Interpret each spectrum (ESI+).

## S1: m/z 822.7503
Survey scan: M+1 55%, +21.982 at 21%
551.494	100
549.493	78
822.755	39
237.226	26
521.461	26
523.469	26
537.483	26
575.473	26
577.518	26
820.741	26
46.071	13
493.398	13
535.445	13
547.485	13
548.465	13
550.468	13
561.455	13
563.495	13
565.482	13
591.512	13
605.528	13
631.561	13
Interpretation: Ion formula probably C51H100NO6+. Retention time: 9.9 min.

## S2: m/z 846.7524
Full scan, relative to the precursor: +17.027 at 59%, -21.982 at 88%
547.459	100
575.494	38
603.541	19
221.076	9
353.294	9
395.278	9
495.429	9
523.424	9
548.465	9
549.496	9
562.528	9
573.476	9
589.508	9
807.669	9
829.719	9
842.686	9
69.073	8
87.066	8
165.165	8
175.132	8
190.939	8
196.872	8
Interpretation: Ion formula probably C53H100NO6+. Confidence 0.82. Retention time: 9.9 min.
Fragment ions: 165.165 C12H21+; 549.496 C35H65O4+; 562.528 C36H68NO3+; 603.541 C39H71O4+

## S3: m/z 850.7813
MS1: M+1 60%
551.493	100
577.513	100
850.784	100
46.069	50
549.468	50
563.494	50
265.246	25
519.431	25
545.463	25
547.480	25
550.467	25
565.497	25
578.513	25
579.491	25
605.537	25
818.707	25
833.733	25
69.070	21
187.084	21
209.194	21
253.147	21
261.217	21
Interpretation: Ion formula probably C53H104NO6+. This scan alone may not settle the call. Retention time: 10.0 min.

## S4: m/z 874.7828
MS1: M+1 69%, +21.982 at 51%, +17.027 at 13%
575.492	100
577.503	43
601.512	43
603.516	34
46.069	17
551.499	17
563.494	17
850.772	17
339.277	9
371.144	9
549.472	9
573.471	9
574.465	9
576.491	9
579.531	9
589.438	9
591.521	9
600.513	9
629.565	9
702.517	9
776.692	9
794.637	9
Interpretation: Ion formula probably C55H104NO6+. Confidence 0.90. Retention time: 10.0 min.
Fragment ions: 776.692 C52H90NO3+ (C3H14O3 lost)

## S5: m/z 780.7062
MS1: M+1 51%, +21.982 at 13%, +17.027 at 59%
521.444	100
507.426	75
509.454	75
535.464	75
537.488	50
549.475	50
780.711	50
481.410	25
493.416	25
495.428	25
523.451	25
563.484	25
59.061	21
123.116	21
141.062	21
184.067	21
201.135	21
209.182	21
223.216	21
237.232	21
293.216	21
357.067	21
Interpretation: Ion formula probably C48H94NO6+. Retention time: 10.0 min.

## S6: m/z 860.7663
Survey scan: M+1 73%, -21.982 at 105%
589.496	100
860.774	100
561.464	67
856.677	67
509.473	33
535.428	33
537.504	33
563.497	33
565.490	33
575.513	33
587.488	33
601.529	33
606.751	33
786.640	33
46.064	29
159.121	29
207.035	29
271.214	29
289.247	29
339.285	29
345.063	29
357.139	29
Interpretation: Ion formula probably C54H102NO6+. Retention time: 10.0 min.

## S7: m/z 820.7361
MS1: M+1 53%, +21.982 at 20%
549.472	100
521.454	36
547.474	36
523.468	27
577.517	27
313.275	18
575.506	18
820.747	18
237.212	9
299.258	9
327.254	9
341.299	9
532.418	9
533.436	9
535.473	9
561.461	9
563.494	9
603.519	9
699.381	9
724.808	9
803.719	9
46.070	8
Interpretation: Ion formula probably C51H98NO6+. Retention time: 10.0 min.

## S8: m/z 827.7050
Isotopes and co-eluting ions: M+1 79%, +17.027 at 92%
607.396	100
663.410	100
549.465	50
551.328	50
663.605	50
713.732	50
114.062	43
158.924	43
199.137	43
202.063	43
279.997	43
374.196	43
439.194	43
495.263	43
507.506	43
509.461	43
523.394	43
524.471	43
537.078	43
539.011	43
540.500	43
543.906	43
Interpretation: Ion formula probably C51H96NaO6+. This ion alone may not settle the call. Much of the strong signal is not assigned to this ion. Retention time: 10.0 min.

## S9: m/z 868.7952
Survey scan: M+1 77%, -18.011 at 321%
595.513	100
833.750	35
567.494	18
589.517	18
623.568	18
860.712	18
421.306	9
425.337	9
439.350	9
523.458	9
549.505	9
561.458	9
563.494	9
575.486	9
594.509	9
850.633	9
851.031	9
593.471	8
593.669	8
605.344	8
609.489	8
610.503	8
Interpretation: Ion formula probably C53H106NO7+. This ion alone may not settle the call. Retention time: 10.0 min.

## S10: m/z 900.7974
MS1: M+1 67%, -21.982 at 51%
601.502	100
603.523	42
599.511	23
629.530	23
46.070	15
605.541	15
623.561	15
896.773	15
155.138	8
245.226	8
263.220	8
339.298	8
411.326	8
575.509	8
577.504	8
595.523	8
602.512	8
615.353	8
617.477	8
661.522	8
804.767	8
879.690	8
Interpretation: Ion formula probably C57H106NO6+. Retention time: 10.0 min.

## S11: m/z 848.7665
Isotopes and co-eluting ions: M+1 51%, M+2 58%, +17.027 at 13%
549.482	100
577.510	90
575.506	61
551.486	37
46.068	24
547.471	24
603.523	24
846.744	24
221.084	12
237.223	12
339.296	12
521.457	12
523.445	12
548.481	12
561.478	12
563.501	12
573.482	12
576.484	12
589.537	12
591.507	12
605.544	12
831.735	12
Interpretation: Ion formula probably C53H102NO6+. Confidence 0.82. Retention time: 10.0 min.
Fragment ions: 221.084 C12H13O4+; 237.223 C16H29O+; 521.457 C33H61O4+; 523.445 C32H59O5+; 575.506 C37H67O4+; 591.507 C37H67O5+

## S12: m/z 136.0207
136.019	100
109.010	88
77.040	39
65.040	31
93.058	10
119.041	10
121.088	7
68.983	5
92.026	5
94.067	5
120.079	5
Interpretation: Neutral losses: HCN to 109.010. Candidate ion formulas, none certain: C7H6NS+ (score 0.90, explains 42%). Under C7H6NS+: assigned ions: 109.010 C6H5S+, 77.040 C6H5+, 65.040 C5H5+. Retention time: 10.1 min.

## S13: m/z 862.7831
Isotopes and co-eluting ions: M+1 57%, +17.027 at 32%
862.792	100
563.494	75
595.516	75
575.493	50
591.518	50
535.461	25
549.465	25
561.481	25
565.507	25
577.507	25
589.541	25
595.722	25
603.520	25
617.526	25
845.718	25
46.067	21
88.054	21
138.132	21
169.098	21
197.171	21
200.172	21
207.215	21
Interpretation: Ion formula probably C54H104NO6+. This scan alone may not settle the call. Retention time: 10.1 min.

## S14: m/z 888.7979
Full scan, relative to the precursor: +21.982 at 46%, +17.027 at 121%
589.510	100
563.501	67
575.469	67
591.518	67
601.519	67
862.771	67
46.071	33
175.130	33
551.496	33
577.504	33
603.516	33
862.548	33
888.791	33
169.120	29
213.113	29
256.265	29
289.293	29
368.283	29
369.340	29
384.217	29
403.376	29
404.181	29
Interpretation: Ion formula probably C56H106NO6+. Retention time: 10.1 min.

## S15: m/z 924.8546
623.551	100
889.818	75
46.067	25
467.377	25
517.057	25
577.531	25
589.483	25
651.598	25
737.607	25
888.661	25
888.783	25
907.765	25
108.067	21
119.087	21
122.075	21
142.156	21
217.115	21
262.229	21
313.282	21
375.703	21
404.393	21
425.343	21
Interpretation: Fragments with one fitting formula: 119.087 C9H11+, 46.067 C2H8N+. Retention time: 10.1 min.

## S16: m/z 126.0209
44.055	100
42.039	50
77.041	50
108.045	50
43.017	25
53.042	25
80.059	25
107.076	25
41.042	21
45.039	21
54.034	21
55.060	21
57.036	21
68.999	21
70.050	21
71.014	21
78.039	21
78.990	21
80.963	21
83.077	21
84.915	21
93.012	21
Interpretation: Fragments with one fitting formula: 71.014 C3H3O2+. Retention time: 10.1 min.

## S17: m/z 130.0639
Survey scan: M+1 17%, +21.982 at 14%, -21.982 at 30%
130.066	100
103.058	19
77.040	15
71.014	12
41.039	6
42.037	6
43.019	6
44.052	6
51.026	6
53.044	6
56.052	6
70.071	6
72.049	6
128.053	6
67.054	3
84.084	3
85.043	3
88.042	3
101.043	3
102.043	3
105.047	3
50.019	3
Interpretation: Ion formula C9H8N+; adduct and structure open. Retention time: 10.1 min.

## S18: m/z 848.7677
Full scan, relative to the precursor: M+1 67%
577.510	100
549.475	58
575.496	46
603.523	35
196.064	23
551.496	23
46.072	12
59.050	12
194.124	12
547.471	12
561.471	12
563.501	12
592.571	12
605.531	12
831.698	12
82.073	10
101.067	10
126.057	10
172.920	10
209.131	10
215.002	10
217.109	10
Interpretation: Ion formula probably C53H102NO6+. Confidence 0.75. Retention time: 10.1 min.
Fragment ions: 59.050 C3H7O+; 196.064 C9H10NO4+; 217.109 C10H17O5+; 592.571 C38H74NO3+

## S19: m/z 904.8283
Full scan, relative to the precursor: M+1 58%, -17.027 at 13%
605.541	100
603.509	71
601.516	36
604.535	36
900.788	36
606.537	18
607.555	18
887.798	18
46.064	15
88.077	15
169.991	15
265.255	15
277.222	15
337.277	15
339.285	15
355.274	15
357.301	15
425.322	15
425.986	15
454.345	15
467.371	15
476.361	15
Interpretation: Ion formula probably C57H110NO6+. Much of the strong signal is not assigned to this ion. Retention time: 10.1 min.

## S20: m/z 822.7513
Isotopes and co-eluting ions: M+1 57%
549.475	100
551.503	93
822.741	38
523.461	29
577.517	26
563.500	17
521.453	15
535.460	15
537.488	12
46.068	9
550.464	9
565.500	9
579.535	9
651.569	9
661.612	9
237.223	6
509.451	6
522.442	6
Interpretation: Ion formula probably C51H100NO6+. Confidence 0.84. Retention time: 10.1 min.
Fragment ions: 237.223 C16H29O+; 537.488 C34H65O4+; 551.503 C35H67O4+; 579.535 C37H71O4+; 661.612 C43H81O4+

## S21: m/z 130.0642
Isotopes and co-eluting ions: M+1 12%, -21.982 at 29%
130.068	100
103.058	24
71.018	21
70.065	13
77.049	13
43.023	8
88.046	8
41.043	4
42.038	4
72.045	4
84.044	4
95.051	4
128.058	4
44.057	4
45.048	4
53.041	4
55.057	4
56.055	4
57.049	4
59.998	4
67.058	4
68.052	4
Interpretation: Unassigned. Retention time: 10.1 min.

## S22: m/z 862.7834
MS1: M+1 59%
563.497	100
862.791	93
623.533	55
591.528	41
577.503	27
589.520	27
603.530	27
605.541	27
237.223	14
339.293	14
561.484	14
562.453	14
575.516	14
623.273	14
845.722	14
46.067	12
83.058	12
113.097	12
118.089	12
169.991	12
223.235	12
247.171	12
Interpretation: Ion formula probably C54H104NO6+. Confidence 0.75. Retention time: 10.1 min.
Fragment ions: 113.097 C7H13O+; 237.223 C16H29O+; 247.171 C16H23O2+; 339.293 C21H39O3+; 589.520 C38H69O4+; 623.533 C38H71O6+; 862.791 C54H104NO6+ (precursor)

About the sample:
Organism or sample type: Haliotis discus hannai
Mass spectrometer: ABI Sciex 5600 TripleTOF
Acclimation: 30 °C for 62 days
Material: hepatopancreas
Treatment: 31 °C acute heat for 3 hours
Method: positive ion mode, HILIC
Sample metadata: heat exposure: group H exposure to 31°C for 3hours; chromatography: HILIC; Acquity UPLC BEH Amide (100 x 2.1mm, 1.7µm)
Study: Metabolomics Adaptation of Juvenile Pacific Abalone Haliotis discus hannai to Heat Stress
